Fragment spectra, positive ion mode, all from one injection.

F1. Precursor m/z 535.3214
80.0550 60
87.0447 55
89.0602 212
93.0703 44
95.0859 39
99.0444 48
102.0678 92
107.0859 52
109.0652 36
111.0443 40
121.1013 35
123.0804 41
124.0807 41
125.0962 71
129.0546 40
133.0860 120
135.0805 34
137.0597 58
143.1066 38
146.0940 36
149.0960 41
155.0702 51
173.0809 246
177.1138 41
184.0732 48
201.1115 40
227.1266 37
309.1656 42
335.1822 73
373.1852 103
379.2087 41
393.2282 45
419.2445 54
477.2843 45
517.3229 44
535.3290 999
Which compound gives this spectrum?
Fragments with one fitting formula: 133.0860 C6H13O3+, 125.0962 C8H13O+, 89.0602 C4H9O2+. Tentative formulas, best first: C25H47N2O10+ 0.29. RT = 245 s

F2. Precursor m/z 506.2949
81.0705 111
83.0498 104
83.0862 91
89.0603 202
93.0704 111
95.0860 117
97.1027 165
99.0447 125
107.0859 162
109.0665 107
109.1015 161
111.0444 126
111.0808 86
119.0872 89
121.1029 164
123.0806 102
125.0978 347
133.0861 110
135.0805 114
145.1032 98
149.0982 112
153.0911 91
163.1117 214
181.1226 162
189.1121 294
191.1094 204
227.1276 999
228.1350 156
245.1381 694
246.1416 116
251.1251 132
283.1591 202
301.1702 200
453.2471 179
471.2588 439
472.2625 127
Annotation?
Mass differences fit H2O + NH3 to 471.2588. Fragment formulas: 471.2588 C24H39O9+, 245.1381 C12H21O5+, 227.1276 C12H19O4+, 189.1121 C9H17O4+, 163.1117 C11H15O+, 89.0603 C4H9O2+. Ion formula probably C24H44NO10+. Confidence 0.88. RT = 244 s

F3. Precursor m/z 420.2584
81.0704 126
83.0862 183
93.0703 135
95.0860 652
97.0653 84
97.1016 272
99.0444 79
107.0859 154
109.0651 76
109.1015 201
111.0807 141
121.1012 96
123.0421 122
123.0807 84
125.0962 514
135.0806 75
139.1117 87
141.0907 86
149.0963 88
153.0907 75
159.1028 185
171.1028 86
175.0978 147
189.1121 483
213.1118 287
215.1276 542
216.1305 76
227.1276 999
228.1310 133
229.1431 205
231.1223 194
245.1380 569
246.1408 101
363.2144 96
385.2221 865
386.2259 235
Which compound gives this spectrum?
Mass differences fit H2O + NH3 to 385.2221. Assigned ions: 385.2221 C20H33O7+, 227.1276 C12H19O4+. Ion formula probably C20H38NO8+. RT = 244 s

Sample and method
Source: Homo sapiens
Acquired on: Q Exactive
Preparation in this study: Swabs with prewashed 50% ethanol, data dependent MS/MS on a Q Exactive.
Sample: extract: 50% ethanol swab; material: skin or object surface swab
Study: MS Group 4 Person 4.1 through 4.4
